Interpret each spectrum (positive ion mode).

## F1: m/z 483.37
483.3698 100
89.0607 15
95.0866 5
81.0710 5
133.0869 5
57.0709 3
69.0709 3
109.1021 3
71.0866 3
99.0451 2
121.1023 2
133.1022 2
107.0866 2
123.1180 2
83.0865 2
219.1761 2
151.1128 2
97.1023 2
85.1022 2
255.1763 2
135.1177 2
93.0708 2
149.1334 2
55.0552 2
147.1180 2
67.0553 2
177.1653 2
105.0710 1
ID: By mass alone: 149.1334 C11H17+, 109.1021 C8H13+. Retention time: 8.5 min.

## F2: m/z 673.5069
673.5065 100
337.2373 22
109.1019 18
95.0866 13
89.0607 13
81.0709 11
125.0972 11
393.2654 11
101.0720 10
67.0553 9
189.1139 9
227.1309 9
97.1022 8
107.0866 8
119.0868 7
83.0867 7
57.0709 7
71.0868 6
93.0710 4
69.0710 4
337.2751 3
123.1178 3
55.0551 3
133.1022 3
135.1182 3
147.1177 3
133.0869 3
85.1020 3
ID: By mass alone: 109.1019 C8H13+, 85.1020 C6H13+. Retention time: 8.5 min.

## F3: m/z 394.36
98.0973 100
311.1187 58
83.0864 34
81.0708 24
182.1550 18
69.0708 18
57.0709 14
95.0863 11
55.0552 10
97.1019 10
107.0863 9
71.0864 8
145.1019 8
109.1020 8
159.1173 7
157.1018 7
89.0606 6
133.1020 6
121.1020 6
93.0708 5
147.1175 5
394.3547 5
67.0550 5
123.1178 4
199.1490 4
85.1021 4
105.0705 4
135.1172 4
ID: By mass alone: 159.1173 C12H15+, 157.1018 C12H13+, 145.1019 C11H13+, 109.1020 C8H13+, 107.0863 C8H11+, 98.0973 C6H12N+, 97.1019 C7H13+, 95.0863 C7H11+. Retention time: 8.5 min.

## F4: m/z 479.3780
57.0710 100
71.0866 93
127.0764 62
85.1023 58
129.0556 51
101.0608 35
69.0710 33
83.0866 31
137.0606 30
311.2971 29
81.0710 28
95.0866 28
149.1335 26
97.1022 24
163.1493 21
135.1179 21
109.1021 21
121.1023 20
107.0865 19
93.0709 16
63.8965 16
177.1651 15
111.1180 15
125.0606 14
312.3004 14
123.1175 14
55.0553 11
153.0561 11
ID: By mass alone: 137.0606 C8H9O2+, 125.0606 C7H9O2+. Retention time: 8.5 min.

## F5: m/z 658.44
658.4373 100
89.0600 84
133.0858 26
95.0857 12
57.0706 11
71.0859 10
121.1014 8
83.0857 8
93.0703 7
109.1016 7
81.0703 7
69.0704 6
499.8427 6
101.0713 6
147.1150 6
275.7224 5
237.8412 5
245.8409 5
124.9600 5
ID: By mass alone: 109.1016 C8H13+, 101.0713 C4H9N2O+, 95.0857 C7H11+, 93.0703 C7H9+, 89.0600 C4H9O2+, 83.0857 C6H11+, 81.0703 C6H9+, 71.0859 C5H11+, 69.0704 C5H9+, 57.0706 C4H9+. Retention time: 8.5 min.

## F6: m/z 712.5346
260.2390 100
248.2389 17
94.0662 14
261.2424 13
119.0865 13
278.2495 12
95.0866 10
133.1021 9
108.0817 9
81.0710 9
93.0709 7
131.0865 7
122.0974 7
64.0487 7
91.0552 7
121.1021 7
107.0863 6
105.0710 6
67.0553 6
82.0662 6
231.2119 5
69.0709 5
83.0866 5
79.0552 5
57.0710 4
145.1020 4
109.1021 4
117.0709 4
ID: By mass alone: 108.0817 C7H10N+, 107.0863 C8H11+. Retention time: 8.5 min.

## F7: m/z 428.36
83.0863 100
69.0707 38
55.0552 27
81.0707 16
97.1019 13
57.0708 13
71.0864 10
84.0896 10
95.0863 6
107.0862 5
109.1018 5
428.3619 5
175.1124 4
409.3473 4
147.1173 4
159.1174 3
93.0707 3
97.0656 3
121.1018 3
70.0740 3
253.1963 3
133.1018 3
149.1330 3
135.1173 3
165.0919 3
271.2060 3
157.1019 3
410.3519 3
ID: Ion formula C29H47O2+; adduct and structure open. What was isolated is the M+1 isotope of that ion. Confidence 0.92. Retention time: 8.6 min.

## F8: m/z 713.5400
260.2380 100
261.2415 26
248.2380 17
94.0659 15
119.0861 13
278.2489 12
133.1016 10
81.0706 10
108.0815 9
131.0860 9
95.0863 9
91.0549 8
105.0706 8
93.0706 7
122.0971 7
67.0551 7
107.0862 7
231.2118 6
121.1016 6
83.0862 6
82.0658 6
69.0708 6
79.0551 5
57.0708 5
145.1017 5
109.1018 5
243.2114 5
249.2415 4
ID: A weak lead: HexCer 34:3;O3, C40H73NO9, [M+H]+. What was isolated is the M+1 isotope of that ion. Confidence 0.65. Retention time: 8.6 min.

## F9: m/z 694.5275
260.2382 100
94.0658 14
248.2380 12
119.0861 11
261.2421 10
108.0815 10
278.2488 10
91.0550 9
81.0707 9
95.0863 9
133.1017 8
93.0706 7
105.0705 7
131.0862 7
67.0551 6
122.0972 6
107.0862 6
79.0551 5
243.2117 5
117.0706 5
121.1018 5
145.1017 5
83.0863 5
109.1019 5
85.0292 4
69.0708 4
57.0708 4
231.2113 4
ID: By mass alone: 131.0862 C10H11+, 122.0972 C8H12N+, 119.0861 C9H11+, 117.0706 C9H9+, 108.0815 C7H10N+, 107.0862 C8H11+, 105.0705 C8H9+, 95.0863 C7H11+, 94.0658 C6H8N+, 93.0706 C7H9+, 91.0550 C7H7+, 81.0707 C6H9+. Retention time: 8.6 min.

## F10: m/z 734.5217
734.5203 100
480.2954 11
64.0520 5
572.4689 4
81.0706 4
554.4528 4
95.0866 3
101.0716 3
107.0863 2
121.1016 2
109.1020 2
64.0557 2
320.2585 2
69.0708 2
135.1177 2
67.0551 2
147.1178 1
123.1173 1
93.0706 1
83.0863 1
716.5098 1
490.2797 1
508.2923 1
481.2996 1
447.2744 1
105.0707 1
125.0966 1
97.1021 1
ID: By mass alone: 125.0966 C8H13O+, 109.1020 C8H13+, 107.0863 C8H11+, 105.0707 C8H9+, 101.0716 C4H9N2O+, 93.0706 C7H9+, 83.0863 C6H11+, 81.0706 C6H9+. Retention time: 8.6 min.

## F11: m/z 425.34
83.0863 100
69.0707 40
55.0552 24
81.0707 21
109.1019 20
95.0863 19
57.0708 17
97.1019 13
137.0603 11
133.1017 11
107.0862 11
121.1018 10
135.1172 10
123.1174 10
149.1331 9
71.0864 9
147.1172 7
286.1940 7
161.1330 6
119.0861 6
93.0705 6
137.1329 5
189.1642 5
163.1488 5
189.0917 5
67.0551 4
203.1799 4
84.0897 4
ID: By mass alone: 161.1330 C12H17+, 149.1331 C11H17+, 137.1329 C10H17+, 137.0603 C8H9O2+, 119.0861 C9H11+, 109.1019 C8H13+, 107.0862 C8H11+, 97.1019 C7H13+, 95.0863 C7H11+, 93.0705 C7H9+, 83.0863 C6H11+, 81.0707 C6H9+. Retention time: 8.6 min.

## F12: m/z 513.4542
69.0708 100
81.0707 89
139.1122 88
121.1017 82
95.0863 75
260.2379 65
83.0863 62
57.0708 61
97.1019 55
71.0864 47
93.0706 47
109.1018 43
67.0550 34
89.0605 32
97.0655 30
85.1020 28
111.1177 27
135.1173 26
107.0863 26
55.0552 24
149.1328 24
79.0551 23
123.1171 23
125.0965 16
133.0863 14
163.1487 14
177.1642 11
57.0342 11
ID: By mass alone: 163.1487 C12H19+, 149.1328 C11H17+, 139.1122 C9H15O+, 125.0965 C8H13O+, 111.1177 C8H15+, 109.1018 C8H13+, 107.0863 C8H11+, 97.1019 C7H13+, 97.0655 C6H9O+, 95.0863 C7H11+, 93.0706 C7H9+, 89.0605 C4H9O2+, 85.1020 C6H13+, 83.0863 C6H11+, 81.0707 C6H9+, 79.0551 C6H7+, 67.0550 C5H7+, 57.0342 C3H5O+. Retention time: 8.6 min.

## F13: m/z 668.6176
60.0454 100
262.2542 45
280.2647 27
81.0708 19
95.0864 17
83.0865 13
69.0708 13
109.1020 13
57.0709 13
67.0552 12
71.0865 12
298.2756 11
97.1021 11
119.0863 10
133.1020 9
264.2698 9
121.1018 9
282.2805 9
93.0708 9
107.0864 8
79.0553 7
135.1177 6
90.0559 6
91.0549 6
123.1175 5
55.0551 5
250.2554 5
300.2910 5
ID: By mass alone: 119.0863 C9H11+, 109.1020 C8H13+, 107.0864 C8H11+, 91.0549 C7H7+. Retention time: 8.6 min.

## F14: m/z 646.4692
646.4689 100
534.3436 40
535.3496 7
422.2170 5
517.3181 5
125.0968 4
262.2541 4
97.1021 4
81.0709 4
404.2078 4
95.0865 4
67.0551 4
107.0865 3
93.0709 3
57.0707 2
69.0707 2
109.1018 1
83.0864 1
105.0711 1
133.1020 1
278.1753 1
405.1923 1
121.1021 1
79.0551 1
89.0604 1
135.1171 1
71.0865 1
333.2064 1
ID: By mass alone: 125.0968 C8H13O+, 57.0707 C4H9+. Retention time: 8.6 min.

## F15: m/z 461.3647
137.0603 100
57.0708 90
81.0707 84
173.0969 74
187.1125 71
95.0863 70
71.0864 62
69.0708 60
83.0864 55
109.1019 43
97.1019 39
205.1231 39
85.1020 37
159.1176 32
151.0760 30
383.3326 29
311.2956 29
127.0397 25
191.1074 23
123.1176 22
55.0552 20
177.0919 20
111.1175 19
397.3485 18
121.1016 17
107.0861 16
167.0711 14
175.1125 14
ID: By mass alone: 167.0711 C9H11O3+, 159.1176 C12H15+, 151.0760 C9H11O2+, 137.0603 C8H9O2+, 127.0397 C6H7O3+, 111.1175 C8H15+, 109.1019 C8H13+, 107.0861 C8H11+, 97.1019 C7H13+, 95.0863 C7H11+, 85.1020 C6H13+. Retention time: 8.6 min.

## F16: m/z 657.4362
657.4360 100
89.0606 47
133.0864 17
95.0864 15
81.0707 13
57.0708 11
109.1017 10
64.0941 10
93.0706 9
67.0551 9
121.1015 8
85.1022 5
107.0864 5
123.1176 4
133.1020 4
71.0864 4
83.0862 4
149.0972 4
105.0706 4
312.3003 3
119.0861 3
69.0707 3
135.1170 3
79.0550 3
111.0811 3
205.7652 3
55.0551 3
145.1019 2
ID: By mass alone: 145.1019 C11H13+, 119.0861 C9H11+, 111.0811 C7H11O+, 109.1017 C8H13+, 105.0706 C8H9+, 95.0864 C7H11+, 93.0706 C7H9+, 83.0862 C6H11+, 79.0550 C6H7+. Retention time: 8.6 min.

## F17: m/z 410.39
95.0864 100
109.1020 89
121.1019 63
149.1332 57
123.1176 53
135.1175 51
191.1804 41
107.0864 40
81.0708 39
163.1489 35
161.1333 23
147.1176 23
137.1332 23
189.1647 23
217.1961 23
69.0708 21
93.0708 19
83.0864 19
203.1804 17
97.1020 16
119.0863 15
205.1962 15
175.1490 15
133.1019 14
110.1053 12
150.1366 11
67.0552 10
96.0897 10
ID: By mass alone: 163.1489 C12H19+, 161.1333 C12H17+, 149.1332 C11H17+, 137.1332 C10H17+, 119.0863 C9H11+, 109.1020 C8H13+, 107.0864 C8H11+, 97.1020 C7H13+, 95.0864 C7H11+. Retention time: 8.6 min.

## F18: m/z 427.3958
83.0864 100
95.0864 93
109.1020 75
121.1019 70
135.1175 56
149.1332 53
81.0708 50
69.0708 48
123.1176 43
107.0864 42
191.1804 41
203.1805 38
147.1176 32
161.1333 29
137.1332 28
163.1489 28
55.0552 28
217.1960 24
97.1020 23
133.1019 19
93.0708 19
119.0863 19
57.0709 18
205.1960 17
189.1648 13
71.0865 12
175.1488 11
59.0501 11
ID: By mass alone: 163.1489 C12H19+, 161.1333 C12H17+, 149.1332 C11H17+, 137.1332 C10H17+, 119.0863 C9H11+, 109.1020 C8H13+, 107.0864 C8H11+, 97.1020 C7H13+, 95.0864 C7H11+. Retention time: 8.6 min.

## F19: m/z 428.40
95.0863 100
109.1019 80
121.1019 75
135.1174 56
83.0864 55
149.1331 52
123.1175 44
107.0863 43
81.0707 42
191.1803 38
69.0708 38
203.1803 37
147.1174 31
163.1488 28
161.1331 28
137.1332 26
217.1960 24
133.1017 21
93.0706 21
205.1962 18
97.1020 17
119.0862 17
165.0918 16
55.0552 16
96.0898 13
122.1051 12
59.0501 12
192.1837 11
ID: By mass alone: 165.0918 C10H13O2+, 163.1488 C12H19+, 161.1331 C12H17+, 149.1331 C11H17+, 137.1332 C10H17+, 119.0862 C9H11+, 109.1019 C8H13+, 107.0863 C8H11+, 97.1020 C7H13+, 95.0863 C7H11+, 93.0706 C7H9+. Retention time: 8.6 min.

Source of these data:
Source: Euphorbiaceae
Acquired on: Q-Exactive Plus
Preparation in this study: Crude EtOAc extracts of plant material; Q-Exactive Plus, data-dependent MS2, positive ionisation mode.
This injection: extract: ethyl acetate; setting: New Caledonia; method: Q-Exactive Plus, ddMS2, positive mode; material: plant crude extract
Data set: New Caledonian Euphorbiaceae part1
Accession: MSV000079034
